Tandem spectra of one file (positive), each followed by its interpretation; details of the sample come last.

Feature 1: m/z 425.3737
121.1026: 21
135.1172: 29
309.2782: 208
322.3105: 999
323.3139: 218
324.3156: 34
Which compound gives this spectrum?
Main product ions: 322.3105 C21H40NO+, 309.2782 C20H37O2+. [M+H]+ of C25H48N2O3; a weak lead is CCCCCCCCC=CCCCCCCCC(=O)NCCC[N+](C)(C)CC(=O)[O-] or something close to it. (p = 0.67). RT = 6.3 min.
Chance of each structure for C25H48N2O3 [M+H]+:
  CCCCCCCCC=CCCCCCCCC(=O)NCCC[N+](C)(C)CC(=O)[O-]: 0.67
  other: 0.33

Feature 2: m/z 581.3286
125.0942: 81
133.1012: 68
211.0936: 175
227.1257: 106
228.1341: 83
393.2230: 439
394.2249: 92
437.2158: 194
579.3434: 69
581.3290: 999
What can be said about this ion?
Tentative composition C29H50NaO10+. RT = 6.3 min

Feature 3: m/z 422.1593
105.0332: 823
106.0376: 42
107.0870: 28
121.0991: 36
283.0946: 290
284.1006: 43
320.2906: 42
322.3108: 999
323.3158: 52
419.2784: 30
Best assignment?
Tentative composition C24H24NO6+. Another ion of the same compound would help confirm this. RT = 6.4 min

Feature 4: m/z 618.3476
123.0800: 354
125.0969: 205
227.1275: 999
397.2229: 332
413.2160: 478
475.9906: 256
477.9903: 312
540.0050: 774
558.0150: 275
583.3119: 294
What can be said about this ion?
Likely formula C30H48O12 ([M+NH4]+, ion C30H52NO12+). (p = 0.86). RT = 5.1 min

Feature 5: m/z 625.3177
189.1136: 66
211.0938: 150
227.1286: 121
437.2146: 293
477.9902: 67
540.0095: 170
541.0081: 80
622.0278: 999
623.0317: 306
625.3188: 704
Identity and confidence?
The ion is C30H50NaO12+. Another ion of the same compound would help confirm this. Some main peaks are unassigned, so the spectrum may be mixed. RT = 5.3 min

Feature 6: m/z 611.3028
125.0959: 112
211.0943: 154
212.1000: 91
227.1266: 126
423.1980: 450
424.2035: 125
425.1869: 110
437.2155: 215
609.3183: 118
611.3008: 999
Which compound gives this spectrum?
Tentative composition C29H48NaO12+. RT = 5.1 min

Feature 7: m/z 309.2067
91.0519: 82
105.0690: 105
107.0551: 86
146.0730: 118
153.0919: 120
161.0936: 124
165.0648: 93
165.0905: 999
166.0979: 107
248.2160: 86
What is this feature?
Tentative composition C18H29O4+. (p = 0.77). RT = 5.8 min

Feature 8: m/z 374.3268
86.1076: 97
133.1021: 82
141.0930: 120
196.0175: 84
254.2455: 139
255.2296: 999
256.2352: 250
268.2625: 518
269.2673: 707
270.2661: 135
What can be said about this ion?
Tentative composition C21H44NO4+. This scan alone may not settle the call. RT = 5.6 min

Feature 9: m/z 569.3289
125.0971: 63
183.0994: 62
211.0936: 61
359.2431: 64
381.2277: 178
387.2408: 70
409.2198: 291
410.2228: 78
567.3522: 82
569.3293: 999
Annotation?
Likely formula C28H50O10 ([M+Na]+, ion C28H50NaO10+). Another ion of the same compound would help confirm this. (p = 0.82). RT = 5.0 min

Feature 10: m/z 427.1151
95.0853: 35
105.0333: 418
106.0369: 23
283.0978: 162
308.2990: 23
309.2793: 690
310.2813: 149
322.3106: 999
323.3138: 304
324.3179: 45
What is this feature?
Tentative composition C24H20NaO6+. Some main peaks are unassigned, so the spectrum may be mixed. RT = 6.3 min

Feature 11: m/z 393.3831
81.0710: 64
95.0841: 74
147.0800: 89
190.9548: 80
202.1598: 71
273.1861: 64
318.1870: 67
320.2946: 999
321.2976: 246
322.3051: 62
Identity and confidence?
Tentative composition C25H49N2O+. (p = 0.83). RT = 5.9 min.
Chance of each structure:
  CCCCCC=CCC=CCCCCCCCC(=O)NCCC[N+](C)(C)CC as [M]+: 0.14
  N-[3-(butylamino)propyl]octadeca-9,12-dienamide, CCCCCC=CCC=CCCCCCCCC(=O)NCCCNCCCC as [M+H]+: 0.07
  other: 0.79

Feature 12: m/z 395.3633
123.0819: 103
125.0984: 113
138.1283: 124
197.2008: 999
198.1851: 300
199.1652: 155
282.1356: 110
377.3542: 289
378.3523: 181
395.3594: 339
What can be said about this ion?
Tentative composition C24H47N2O2+. (p = 0.55). RT = 5.6 min

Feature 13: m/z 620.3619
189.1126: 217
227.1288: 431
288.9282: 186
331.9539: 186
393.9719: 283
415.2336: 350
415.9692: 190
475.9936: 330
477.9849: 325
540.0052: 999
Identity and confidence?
The ion is C30H54NO12+. This scan alone may not settle the call. Some main peaks are unassigned, so the spectrum may be mixed. RT = 5.4 min

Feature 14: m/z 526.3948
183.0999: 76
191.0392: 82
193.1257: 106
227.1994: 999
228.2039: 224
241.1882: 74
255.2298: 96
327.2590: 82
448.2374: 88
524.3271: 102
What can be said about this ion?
Tentative composition C26H56NO9+. (p = 0.58). RT = 6.3 min.
Chance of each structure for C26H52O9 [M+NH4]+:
  CCCCCCCCCCCC(=O)OCCOCCOCCOCCOCCOCCOCCO: 0.33
  other: 0.67

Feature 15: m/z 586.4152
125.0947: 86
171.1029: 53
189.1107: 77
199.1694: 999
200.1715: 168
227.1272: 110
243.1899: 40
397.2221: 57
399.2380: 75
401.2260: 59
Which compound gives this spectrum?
[M+NH4]+ of C28H56O11, probably CCCCCCCCCC(=O)OCCOCCOCCOCCOCCOCCOCCOCCOCCO. Likely class: Fatty Acyls. (p = 0.71). RT = 5.6 min.
Chance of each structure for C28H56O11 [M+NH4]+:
  CCCCCCCCCC(=O)OCCOCCOCCOCCOCCOCCOCCOCCOCCO: 0.71
  other: 0.29

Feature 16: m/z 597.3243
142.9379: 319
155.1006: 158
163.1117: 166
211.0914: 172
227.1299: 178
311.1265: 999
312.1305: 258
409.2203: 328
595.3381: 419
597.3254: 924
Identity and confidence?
The ion is C29H50NaO11+. This scan alone may not settle the call. RT = 5.2 min

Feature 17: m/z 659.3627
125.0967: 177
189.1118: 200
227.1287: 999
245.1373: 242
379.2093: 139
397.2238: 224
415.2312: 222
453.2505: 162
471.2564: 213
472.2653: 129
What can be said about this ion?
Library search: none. No formula scored well. Fragments with one fitting formula: 125.0967 C8H13O+. RT = 5.2 min

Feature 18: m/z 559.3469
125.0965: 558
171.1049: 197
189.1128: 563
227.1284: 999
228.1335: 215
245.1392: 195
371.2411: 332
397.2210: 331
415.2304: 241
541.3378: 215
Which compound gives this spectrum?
Tentative composition C29H51O10+. RT = 6.3 min

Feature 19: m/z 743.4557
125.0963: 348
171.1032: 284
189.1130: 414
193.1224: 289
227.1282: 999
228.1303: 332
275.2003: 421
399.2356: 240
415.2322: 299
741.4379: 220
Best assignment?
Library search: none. No formula scored well. RT = 5.8 min

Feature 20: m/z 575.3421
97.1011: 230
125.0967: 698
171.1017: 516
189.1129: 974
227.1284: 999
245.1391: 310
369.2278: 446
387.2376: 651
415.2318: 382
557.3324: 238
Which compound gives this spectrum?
Tentative composition C29H51O11+. RT = 5.1 min

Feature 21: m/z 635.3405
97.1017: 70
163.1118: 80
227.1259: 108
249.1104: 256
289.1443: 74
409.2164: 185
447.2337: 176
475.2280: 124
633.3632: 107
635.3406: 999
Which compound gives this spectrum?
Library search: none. No formula scored well. Fragments with one fitting formula: 97.1017 C7H13+. RT = 5.5 min

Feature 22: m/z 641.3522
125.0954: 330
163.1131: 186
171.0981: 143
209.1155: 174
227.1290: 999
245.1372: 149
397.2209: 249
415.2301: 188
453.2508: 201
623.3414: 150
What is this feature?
Likely formula C33H52O12 ([M+H]+, ion C33H53O12+). This scan alone may not settle the call. (p = 0.80). RT = 5.6 min

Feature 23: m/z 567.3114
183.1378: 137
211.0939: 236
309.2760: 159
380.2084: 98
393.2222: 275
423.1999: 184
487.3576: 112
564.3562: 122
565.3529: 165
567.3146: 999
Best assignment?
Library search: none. No formula scored well. Precursor loses SO3 to 487.3576. RT = 6.1 min

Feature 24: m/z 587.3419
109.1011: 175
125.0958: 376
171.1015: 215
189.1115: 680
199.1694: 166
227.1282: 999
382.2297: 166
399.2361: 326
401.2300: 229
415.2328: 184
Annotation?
Tentative composition C30H51O11+. RT = 5.6 min

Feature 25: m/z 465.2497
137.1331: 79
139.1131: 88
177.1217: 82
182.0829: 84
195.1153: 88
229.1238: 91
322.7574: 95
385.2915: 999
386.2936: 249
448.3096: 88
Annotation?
Likely formula C20H42O8S ([M+Na]+, ion C20H42NaO8S+). This scan alone may not settle the call. (p = 0.72). RT = 5.7 min.
Chance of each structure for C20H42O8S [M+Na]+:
  CCCCCCCCCCCCOCCOCCOCCOCCOS(=O)(=O)O: 0.17
  other: 0.83

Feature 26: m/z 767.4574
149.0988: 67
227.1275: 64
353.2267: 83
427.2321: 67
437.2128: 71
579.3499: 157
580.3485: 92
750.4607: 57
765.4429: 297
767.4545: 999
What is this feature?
Tentative composition C39H68NaO13+. Another ion of the same compound would help confirm this. RT = 5.6 min

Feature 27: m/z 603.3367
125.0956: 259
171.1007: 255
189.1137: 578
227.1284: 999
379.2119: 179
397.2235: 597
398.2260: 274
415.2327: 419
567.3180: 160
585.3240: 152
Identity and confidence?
Tentative composition C30H51O12+. RT = 5.3 min

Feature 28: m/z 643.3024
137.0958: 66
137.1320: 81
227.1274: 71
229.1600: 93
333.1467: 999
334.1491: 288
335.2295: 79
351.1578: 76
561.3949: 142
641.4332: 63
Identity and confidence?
Tentative composition C40H44NaO6+. (p = 0.64). RT = 6.0 min

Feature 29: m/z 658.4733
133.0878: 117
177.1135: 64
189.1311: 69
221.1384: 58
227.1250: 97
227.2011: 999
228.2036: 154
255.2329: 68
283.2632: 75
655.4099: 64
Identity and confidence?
Tentative composition C32H68NO12+. (p = 0.60). RT = 6.3 min

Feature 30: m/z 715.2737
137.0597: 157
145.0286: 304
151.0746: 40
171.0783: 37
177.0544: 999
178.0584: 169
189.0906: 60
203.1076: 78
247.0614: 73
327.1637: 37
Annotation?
Fragment formulas: 203.1076 C13H15O2+, 177.0544 C10H9O3+, 145.0286 C9H5O2+, 137.0597 C8H9O2+. Tentative composition C40H43O12+. Likely class: Dibenzylbutane lignans. (p = 0.88). RT = 5.2 min

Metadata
Source: Homo sapiens
Instrument: maXis
Study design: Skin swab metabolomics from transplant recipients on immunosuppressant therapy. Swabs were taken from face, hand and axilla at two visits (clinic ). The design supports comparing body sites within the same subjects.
Sample: side: Left; material: hand skin swab; time: lab visit; extract: methanol 100%; treatment: immunosuppressant therapy after organ transplant; method: reverse phase C18, ESI positive, maXis Impact HD; clinical group: transplant recipients, chronic illness
Dataset: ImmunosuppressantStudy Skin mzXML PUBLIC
